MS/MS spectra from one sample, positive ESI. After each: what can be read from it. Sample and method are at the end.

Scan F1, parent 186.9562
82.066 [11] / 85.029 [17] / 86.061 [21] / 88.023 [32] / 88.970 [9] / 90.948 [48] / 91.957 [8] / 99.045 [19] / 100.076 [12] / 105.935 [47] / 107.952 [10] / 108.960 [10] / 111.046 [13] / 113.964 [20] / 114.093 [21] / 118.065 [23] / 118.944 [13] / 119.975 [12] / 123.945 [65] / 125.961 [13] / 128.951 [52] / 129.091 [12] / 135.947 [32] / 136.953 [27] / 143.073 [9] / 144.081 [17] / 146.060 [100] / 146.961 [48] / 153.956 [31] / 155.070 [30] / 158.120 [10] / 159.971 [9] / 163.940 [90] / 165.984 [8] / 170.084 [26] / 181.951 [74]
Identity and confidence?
Likely inorganic or metal-containing ion. Estimated probability 0.80. Elutes at 1.0 min.

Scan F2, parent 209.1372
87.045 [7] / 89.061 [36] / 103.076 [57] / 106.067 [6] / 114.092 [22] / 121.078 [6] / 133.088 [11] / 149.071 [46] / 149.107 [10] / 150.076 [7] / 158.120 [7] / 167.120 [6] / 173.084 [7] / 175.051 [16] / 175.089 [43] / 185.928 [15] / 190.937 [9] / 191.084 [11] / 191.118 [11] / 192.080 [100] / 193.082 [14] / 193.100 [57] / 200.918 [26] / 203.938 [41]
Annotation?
Ion formula probably C9H21O5+. Much of the strong signal is not assigned to this ion. Elutes at 1.0 min.

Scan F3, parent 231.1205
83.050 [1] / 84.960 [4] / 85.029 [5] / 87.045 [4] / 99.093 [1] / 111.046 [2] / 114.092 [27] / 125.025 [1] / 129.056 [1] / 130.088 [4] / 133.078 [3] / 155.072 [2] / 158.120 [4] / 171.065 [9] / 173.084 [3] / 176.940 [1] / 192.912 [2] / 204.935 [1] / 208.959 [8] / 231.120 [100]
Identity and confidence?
Ion formula probably C9H20NaO5+. A better scan would help confirm this. Elutes at 1.0 min.

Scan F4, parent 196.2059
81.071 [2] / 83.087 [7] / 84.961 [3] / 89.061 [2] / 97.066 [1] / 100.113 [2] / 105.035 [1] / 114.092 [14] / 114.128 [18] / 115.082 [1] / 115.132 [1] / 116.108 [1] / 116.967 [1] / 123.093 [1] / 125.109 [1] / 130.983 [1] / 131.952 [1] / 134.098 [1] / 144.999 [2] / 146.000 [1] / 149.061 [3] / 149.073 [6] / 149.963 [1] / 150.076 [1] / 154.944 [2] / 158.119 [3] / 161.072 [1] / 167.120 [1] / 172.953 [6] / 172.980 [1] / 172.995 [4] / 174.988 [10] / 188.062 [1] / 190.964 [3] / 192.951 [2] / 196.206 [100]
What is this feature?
Likely N,N-Dicyclohexylmethylamine, CN(C1CCCCC1)C1CCCCC1 or a close isomer (C13H25N, [M+H]+). Elutes at 1.0 min.

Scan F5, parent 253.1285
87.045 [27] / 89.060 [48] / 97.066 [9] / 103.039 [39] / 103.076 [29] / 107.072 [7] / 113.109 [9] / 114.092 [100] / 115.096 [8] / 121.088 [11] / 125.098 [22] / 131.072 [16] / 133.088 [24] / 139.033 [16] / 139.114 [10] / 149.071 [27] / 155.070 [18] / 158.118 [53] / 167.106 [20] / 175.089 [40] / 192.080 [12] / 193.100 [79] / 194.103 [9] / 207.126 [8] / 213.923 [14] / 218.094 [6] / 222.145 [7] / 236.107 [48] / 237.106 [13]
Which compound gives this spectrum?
Losses from the precursor: C5H8O4 to 121.088. By mass alone: 113.109 C6H13N2+, 97.066 C6H9O+, 89.060 C4H9O2+, 87.045 C4H7O2+. Often a marker: 89.060 (polyethylene glycol unit); isomers are possible. Elutes at 1.0 min.

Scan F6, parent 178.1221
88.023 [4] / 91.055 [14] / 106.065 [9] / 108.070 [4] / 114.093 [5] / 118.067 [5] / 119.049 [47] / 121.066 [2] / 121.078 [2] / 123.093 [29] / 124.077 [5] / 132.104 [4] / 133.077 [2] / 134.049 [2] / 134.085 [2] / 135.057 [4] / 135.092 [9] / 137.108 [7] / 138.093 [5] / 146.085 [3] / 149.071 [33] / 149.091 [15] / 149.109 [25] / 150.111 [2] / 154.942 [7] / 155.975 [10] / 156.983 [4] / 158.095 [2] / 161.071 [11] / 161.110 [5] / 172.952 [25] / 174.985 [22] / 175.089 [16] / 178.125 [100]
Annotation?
Losses from the precursor: C3H9N to 119.049. By mass alone: 137.108 C8H13N2+, 132.104 C6H14NO2+, 123.093 C7H11N2+, 114.093 C6H12NO+, 106.065 C7H8N+, 91.055 C7H7+. Often a marker: 91.055 (benzyl or tropylium); isomers are possible. Elutes at 1.0 min.

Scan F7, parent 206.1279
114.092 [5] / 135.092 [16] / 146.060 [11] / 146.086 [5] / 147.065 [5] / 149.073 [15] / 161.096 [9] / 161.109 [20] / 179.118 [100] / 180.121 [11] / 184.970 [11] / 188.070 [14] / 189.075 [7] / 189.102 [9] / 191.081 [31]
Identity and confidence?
Ion formula probably C11H16N3O+. A better scan would help confirm this. Estimated probability 0.75. Elutes at 1.0 min.
Assigned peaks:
- 114.092 = C6H12NO+ loss of C5H4N2
- 135.092 = C8H11N2+ loss of C3H5NO
- 146.060 = C9H8NO+ loss of C2H8N2
- 179.118 = C10H15N2O+ loss of HCN
- 189.102 = C11H13N2O+ loss of NH3

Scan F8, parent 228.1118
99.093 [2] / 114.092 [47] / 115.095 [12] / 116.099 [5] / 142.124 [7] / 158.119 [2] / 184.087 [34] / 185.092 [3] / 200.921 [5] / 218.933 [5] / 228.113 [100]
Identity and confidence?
Ion formula probably C11H15N3NaO+. Another ion of the same compound would help confirm this. Elutes at 1.1 min.

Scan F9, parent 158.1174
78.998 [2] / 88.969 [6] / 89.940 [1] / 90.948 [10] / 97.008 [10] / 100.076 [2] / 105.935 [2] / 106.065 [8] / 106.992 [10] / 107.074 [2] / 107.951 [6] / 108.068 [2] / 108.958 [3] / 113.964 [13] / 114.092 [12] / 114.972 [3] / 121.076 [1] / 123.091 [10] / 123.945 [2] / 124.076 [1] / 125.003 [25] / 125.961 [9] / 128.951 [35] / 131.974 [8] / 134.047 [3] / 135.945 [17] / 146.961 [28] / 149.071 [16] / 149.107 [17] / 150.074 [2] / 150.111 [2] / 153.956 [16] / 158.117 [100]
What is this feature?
Ion formula probably C8H16NO2+. Another ion of the same compound would help confirm this. Much of the strong signal is not assigned to this ion. Elutes at 1.1 min.

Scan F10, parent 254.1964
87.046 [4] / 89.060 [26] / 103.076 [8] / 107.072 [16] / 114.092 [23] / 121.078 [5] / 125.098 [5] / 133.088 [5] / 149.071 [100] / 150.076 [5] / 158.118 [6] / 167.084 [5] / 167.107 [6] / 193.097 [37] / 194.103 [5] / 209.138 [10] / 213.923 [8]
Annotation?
Ion formula probably C11H28NO5+. A better scan would help confirm this. Much of the strong signal is not assigned to this ion. Elutes at 1.1 min.

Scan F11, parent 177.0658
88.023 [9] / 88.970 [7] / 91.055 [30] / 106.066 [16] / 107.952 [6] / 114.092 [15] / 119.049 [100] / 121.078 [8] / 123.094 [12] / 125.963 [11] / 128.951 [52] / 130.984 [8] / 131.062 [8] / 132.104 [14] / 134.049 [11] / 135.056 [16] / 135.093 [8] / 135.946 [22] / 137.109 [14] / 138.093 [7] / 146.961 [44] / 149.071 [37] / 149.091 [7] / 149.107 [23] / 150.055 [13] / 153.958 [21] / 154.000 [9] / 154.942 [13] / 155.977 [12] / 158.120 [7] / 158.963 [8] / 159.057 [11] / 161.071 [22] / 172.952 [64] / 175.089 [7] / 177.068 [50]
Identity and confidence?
Ion C9H9N2O2+, likely [M+H]+ of C9H8N2O2; structure open. Elutes at 1.1 min.

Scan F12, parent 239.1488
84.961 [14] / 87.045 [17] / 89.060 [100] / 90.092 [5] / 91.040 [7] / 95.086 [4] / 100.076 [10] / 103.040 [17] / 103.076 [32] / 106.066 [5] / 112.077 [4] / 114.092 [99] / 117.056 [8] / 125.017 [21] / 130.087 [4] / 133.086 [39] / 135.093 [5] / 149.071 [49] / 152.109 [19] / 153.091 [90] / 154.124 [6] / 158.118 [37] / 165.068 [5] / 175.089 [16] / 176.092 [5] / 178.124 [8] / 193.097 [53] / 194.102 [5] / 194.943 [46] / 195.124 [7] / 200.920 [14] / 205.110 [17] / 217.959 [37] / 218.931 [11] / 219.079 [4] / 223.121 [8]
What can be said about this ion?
Ion C10H23O6+, likely [M+H]+ of C10H22O6; structure open. Much of the strong signal is not assigned to this ion. Elutes at 1.1 min.

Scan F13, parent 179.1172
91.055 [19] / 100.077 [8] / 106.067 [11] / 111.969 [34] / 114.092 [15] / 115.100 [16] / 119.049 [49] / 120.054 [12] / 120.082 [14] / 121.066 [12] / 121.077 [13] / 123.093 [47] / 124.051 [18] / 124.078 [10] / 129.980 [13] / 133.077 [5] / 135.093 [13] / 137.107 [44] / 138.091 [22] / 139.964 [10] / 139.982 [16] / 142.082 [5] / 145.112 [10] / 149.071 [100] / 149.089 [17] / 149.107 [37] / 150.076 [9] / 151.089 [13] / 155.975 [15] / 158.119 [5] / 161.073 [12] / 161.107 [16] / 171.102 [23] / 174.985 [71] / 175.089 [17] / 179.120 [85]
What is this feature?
Losses from the precursor: H2O to 161.107, CH2O to 149.107, C2H2O to 137.107. By mass alone: 123.093 C7H11N2+, 100.077 C5H10NO+, 91.055 C7H7+. Often a marker: 91.055 (benzyl or tropylium); isomers are possible. Elutes at 1.1 min.

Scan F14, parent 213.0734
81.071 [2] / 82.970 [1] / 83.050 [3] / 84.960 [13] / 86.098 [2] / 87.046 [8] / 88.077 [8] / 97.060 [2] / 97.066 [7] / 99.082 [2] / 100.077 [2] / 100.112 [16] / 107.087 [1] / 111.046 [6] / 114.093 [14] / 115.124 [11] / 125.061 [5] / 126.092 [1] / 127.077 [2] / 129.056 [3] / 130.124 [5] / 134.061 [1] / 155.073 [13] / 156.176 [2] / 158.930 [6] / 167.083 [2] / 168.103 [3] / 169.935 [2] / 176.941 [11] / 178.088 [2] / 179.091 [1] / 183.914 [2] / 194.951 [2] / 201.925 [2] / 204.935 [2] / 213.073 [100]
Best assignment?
By mass alone: 127.077 C7H11O2+, 99.082 C6H11O+, 97.066 C6H9O+, 87.046 C4H7O2+, 83.050 C5H7O+, 81.071 C6H9+. Elutes at 1.1 min.

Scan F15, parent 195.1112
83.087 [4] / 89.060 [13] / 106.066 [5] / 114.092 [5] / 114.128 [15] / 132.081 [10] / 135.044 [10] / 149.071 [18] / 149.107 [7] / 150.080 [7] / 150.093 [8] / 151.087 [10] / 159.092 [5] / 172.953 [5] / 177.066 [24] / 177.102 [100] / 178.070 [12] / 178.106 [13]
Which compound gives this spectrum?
Ion formula probably C10H15N2O2+. Another ion of the same compound would help confirm this. Estimated probability 0.65. Elutes at 1.2 min.
Assigned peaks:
- 83.087 = C6H11+
- 106.066 = C7H8N+ loss of C3H7NO2
- 114.092 = C6H12NO+ loss of C4H3NO
- 132.081 = C9H10N+ loss of CH5NO2
- 135.044 = C8H7O2+ loss of C2H8N2
- 149.071 = C8H9N2O+ loss of C2H6O
- 149.107 = C9H13N2+ loss of CH2O2
- 151.087 = C8H11N2O+ loss of C2H4O
- 159.092 = C10H11N2+ loss of 2 H2O
- 177.102 = C10H13N2O+ loss of H2O

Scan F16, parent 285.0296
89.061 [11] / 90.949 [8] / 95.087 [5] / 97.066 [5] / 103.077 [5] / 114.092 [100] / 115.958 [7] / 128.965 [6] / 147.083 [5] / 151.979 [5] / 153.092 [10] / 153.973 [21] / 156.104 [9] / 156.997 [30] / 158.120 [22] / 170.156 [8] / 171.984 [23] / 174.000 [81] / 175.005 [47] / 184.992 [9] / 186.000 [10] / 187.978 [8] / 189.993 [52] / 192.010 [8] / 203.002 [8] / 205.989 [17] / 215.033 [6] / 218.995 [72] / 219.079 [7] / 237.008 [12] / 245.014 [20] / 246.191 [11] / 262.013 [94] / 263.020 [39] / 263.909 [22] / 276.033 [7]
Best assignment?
Probably not a sample metabolite as such: iron adduct ion, FeC10H15NO5+. Estimated probability 0.84. Elutes at 1.2 min.

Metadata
Organism: Homo sapiens
Acquired on: Q Exactive
Study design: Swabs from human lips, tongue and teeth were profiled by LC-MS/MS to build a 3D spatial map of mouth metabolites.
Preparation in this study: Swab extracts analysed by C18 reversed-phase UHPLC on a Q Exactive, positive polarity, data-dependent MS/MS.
Method: C18 RP-UHPLC, Q Exactive, positive mode
Material: mouth swab
Project: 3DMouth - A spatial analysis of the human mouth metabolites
